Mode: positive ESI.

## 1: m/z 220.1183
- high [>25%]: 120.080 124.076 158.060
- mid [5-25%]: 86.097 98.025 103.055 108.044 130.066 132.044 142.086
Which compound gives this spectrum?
Likely pantothenic acid, CC(C)(CO)C(O)C(=O)NCCC(=O)O (C9H17NO5, [M+H]+). Estimated probability 0.85. Eluted at 0.8 min.
Chance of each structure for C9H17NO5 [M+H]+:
- pantothenic acid, CC(C)(CO)C(O)C(=O)NCCC(=O)O, p=0.85
- not listed, p=0.15

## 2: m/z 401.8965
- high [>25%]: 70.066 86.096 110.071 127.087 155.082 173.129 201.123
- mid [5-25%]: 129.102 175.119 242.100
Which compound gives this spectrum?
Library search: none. No confident formula. Low-mass fragments fit 86.096 C5H12N+, 70.066 C4H8N+. Commonly read as 86.096 (leucine or isoleucine immonium), 70.066 (proline immonium), though other structures fit. Eluted at 0.9 min.

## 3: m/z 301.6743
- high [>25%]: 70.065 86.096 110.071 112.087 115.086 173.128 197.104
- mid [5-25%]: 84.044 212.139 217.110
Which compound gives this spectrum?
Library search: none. No confident formula. Low-mass fragments fit 86.096 C5H12N+, 70.065 C4H8N+. Commonly read as 86.096 (leucine or isoleucine immonium), 70.065 (proline immonium), though other structures fit. Eluted at 0.9 min.

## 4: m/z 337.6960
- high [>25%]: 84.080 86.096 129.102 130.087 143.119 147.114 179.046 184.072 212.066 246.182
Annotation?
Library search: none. No confident formula. Low-mass fragments fit 86.096 C5H12N+, 84.080 C5H10N+. Commonly read as 84.080 (lysine or pipecolate immonium), though other structures fit. Eluted at 1.0 min.

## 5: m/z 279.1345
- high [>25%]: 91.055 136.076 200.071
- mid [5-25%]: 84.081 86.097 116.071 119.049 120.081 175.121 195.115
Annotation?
Tentatively tyrosyl-proline, NC(Cc1ccc(O)cc1)C(=O)N1CCCC1C(=O)O or a related isomer (C14H18N2O4, [M+H]+). Estimated probability 0.54. Eluted at 1.0 min.
Chance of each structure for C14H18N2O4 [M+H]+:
- tyrosyl-proline, NC(Cc1ccc(O)cc1)C(=O)N1CCCC1C(=O)O, p=0.54
- prolyltyrosine, O=C(O)C(Cc1ccc(O)cc1)NC(=O)C1CCCN1, p=0.04
- not listed, p=0.42

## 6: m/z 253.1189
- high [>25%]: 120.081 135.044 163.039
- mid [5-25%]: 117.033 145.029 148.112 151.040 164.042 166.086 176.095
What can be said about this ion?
[M+H]+ of C12H16N2O4; probably Ser-phe, NC(CO)C(=O)NC(Cc1ccccc1)C(=O)O or a near isomer. Estimated probability 0.79. Eluted at 1.0 min.
Chance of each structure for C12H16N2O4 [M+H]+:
- Ser-phe, NC(CO)C(=O)NC(Cc1ccccc1)C(=O)O, p=0.43
- not listed, p=0.57

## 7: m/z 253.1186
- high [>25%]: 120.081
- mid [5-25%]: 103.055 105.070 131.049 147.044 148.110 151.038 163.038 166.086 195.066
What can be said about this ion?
Tentatively Ser-phe, NC(CO)C(=O)NC(Cc1ccccc1)C(=O)O or a related isomer (C12H16N2O4, [M+H]+). Estimated probability 0.55. Eluted at 1.0 min.
Chance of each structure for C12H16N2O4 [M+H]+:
- Ser-phe, NC(CO)C(=O)NC(Cc1ccccc1)C(=O)O, p=0.55
- not listed, p=0.45

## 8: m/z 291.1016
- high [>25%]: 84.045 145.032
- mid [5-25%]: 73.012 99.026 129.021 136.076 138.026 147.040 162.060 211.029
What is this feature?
Likely formula C11H18N2O5S ([M+H]+, ion C11H19N2O5S+). Estimated probability 0.94. Eluted at 1.2 min.
Chance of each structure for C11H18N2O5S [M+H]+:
- CC=CSCC(NC(=O)CCC(N)C(=O)O)C(=O)O, p=0.30
- NC(CSC=CCC(=O)C(N)CCC(=O)O)C(=O)O, p=0.03
- not listed, p=0.67

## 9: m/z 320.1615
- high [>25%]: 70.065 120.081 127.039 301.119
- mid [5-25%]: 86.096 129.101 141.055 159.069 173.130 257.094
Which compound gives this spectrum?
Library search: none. Candidate ion formulas, none certain: C16H22N3O4+ (score 0.36, explains 85%). Low-mass fragments fit 120.081 C8H10N+, 86.096 C5H12N+, 70.065 C4H8N+. Commonly read as 120.081 (phenylalanine immonium), 70.065 (proline immonium), though other structures fit. Eluted at 1.2 min.

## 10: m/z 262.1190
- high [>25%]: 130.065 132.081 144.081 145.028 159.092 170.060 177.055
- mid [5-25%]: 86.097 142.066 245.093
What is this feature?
[M+H]+ of C13H15N3O3; probably Trp-gly, NC(Cc1c[nH]c2ccccc12)C(=O)NCC(=O)O or a near isomer. Class: Carboxylic acids and derivatives. Estimated probability 0.86. Eluted at 1.3 min.
Chance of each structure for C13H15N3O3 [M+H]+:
- Trp-gly, NC(Cc1c[nH]c2ccccc12)C(=O)NCC(=O)O, p=0.86
- not listed, p=0.14

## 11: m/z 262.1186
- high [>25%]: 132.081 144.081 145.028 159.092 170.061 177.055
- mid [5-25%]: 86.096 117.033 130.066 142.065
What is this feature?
[M+H]+ of C13H15N3O3; probably Trp-gly, NC(Cc1c[nH]c2ccccc12)C(=O)NCC(=O)O or a near isomer. Estimated probability 0.85. Eluted at 1.3 min.
Chance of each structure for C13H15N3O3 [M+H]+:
- Trp-gly, NC(Cc1c[nH]c2ccccc12)C(=O)NCC(=O)O, p=0.85
- not listed, p=0.15

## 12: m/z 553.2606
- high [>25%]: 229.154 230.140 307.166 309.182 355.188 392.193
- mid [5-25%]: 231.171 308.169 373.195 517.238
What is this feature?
Ion formula probably C23H41N2O13+. Estimated probability 0.52. Eluted at 1.4 min.

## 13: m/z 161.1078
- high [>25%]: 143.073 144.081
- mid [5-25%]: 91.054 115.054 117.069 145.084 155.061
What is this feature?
Likely Tryptamine, NCCc1c[nH]c2ccccc12 (C10H12N2, [M+H]+). Estimated probability 0.83. Eluted at 1.5 min.
Chance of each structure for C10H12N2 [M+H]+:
- Tryptamine, NCCc1c[nH]c2ccccc12, p=0.83
- not listed, p=0.17

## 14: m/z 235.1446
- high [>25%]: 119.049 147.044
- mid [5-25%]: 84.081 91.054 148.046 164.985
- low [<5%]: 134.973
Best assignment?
[M+H]+ of C13H18N2O2; best candidate, uncertain: Coumaroyl putrescin, NCCCCNC(=O)C=Cc1ccc(O)cc1. Estimated probability 0.57. Eluted at 1.5 min.
Chance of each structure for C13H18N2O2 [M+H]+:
- Coumaroyl putrescin, NCCCCNC(=O)C=Cc1ccc(O)cc1, p=0.57
- not listed, p=0.43

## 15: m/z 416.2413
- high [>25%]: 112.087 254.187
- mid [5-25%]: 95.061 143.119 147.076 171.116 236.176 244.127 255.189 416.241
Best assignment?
Likely formula C19H33N3O7 ([M+H]+, ion C19H34N3O7+). Estimated probability 0.78. Eluted at 1.5 min.

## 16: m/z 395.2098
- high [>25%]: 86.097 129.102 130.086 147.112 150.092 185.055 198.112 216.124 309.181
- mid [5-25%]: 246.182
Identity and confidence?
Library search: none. Candidate ion formulas, none certain: C22H27N4O3+ (score 0.12, explains 90%). Low-mass fragments fit 147.112 C6H15N2O2+, 86.097 C5H12N+. Eluted at 1.7 min.

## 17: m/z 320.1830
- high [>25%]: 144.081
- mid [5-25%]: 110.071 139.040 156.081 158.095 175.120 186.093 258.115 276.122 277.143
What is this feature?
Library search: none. Candidate ion formulas, none certain: C13H26N3O6+ (score 0.09, explains 65%). Eluted at 1.7 min.

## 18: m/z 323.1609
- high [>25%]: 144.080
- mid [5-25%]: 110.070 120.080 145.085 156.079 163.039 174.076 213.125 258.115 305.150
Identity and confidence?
Ion formula probably C16H23N2O5+. Estimated probability 0.57. Eluted at 1.8 min.

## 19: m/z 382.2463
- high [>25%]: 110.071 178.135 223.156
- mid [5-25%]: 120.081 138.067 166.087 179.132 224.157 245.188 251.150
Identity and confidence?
Tentatively CCC(C)C(NC(=O)C(NC(=O)C(N)Cc1cnc[nH]1)C(C)CC)C(=O)O or a related isomer (C18H31N5O4, [M+H]+). Estimated probability 0.52. Eluted at 1.9 min.
Chance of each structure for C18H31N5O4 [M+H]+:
- CC(C)CC(NC(=O)C(CC(C)C)NC(=O)C(N)Cc1cnc[nH]1)C(=O)O, p=0.16
- CCC(C)C(NC(=O)C(CC(C)C)NC(=O)C(N)Cc1cnc[nH]1)C(=O)O, p=0.08
- CCC(C)C(NC(=O)C(NC(=O)C(N)Cc1cnc[nH]1)C(C)CC)C(=O)O, p=0.08
- CCC(C)C(NC(=O)C(N)Cc1cnc[nH]1)C(=O)NC(CC(C)C)C(=O)O, p=0.06
- not listed, p=0.62

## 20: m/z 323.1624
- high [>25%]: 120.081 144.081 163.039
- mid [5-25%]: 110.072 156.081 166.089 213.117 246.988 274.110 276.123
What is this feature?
Likely formula C16H22N2O5 ([M+H]+, ion C16H23N2O5+). This scan alone may not settle the call. Estimated probability 0.76. Eluted at 1.9 min.

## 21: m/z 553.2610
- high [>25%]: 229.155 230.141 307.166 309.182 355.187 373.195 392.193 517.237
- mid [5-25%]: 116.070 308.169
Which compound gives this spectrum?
Ion formula probably C23H41N2O13+. Estimated probability 0.52. Eluted at 1.9 min.

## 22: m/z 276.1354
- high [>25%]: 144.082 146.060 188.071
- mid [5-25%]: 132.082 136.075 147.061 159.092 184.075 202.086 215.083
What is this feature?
Tentatively Alanyl-tryptophan, CC(N)C(=O)NC(Cc1c[nH]c2ccccc12)C(=O)O or a related isomer (C14H17N3O3, [M+H]+). Estimated probability 0.69. Eluted at 2.0 min.
Chance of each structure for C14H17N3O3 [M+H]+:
- Alanyl-tryptophan, CC(N)C(=O)NC(Cc1c[nH]c2ccccc12)C(=O)O, p=0.69
- not listed, p=0.31

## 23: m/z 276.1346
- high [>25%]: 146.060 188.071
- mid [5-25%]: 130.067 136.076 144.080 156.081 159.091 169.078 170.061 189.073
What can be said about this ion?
[M+H]+ of C14H17N3O3; probably Alanyl-tryptophan, CC(N)C(=O)NC(Cc1c[nH]c2ccccc12)C(=O)O or a near isomer. Estimated probability 0.70. Eluted at 2.0 min.
Chance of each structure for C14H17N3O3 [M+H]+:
- Alanyl-tryptophan, CC(N)C(=O)NC(Cc1c[nH]c2ccccc12)C(=O)O, p=0.70
- not listed, p=0.30

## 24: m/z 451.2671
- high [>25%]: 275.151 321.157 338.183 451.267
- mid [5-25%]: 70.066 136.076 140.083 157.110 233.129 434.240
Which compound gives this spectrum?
Tentatively Arg-Tyr-Ile, CCC(C)C(NC(=O)C(Cc1ccc(O)cc1)NC(=O)C(N)CCCN=C(N)N)C(=O)O or a related isomer (C21H34N6O5, [M+H]+). Class: Polypeptides. Estimated probability 0.52. Eluted at 2.1 min.

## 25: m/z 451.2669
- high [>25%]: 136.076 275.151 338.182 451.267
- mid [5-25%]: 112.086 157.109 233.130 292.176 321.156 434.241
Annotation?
Tentatively Arg-Tyr-Ile, CCC(C)C(NC(=O)C(Cc1ccc(O)cc1)NC(=O)C(N)CCCN=C(N)N)C(=O)O or a related isomer (C21H34N6O5, [M+H]+). Estimated probability 0.52. Eluted at 2.1 min.

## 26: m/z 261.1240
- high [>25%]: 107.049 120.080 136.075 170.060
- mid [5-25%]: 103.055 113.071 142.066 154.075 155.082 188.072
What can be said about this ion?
Tentatively cyclo(tyrosyl-prolyl), O=C1NC(Cc2ccc(O)cc2)C(=O)N2CCCC12 or a related isomer (C14H16N2O3, [M+H]+). Estimated probability 0.51. Eluted at 2.4 min.
Chance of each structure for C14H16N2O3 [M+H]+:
- cyclo(tyrosyl-prolyl), O=C1NC(Cc2ccc(O)cc2)C(=O)N2CCCC12, p=0.19
- not listed, p=0.81

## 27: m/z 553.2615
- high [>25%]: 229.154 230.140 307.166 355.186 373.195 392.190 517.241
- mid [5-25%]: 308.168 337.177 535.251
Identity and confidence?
Ion formula probably C23H41N2O13+. Estimated probability 0.52. Eluted at 2.4 min.

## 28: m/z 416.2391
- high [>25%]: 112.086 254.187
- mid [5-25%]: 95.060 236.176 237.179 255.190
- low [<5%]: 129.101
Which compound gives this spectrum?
Likely formula C19H33N3O7 ([M+H]+, ion C19H34N3O7+). Estimated probability 0.80. Eluted at 2.5 min.

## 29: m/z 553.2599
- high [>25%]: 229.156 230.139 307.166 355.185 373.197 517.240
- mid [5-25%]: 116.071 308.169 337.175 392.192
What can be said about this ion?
Ion formula probably C23H41N2O13+. Estimated probability 0.52. Eluted at 2.5 min.

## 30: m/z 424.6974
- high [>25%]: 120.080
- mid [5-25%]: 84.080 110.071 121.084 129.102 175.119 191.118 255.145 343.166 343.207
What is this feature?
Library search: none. No confident formula. Low-mass fragments fit 84.080 C5H10N+. Eluted at 2.5 min.

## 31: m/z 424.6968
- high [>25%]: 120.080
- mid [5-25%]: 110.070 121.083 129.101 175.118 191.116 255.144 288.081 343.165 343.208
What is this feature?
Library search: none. No confident formula. Eluted at 2.5 min.

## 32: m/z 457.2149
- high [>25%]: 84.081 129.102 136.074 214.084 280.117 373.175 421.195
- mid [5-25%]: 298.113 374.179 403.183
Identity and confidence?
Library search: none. Candidate ion formulas, none certain: C21H33N2O9+ (score 0.11, explains 93%). Losses from the precursor: 2 H2O to 421.195, 3 H2O to 403.183. Low-mass fragments fit 84.081 C5H10N+. Commonly read as 84.081 (lysine or pipecolate immonium), though other structures fit. Eluted at 2.6 min.

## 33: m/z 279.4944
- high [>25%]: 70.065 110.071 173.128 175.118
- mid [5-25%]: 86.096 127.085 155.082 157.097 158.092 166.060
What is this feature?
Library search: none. No confident formula. Low-mass fragments fit 70.065 C4H8N+. Commonly read as 70.065 (proline immonium), though other structures fit. Eluted at 2.6 min.

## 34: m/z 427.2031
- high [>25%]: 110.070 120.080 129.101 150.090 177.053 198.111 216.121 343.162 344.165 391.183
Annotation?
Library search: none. No confident formula. Losses from the precursor: 2 H2O to 391.183. Eluted at 2.6 min.

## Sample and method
Source given for the study: food metagenome
Instrument: maXis
Preparation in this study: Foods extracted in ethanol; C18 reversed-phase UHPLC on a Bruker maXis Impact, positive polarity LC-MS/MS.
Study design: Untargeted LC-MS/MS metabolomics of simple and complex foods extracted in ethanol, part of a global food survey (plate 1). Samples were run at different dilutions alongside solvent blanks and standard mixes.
This injection: dose: 1x dilution; method: C18 RP-UHPLC, positive mode, maXis Impact; material: food; extract: ethanol
Project: FOOD Project - Plate 1
MassIVE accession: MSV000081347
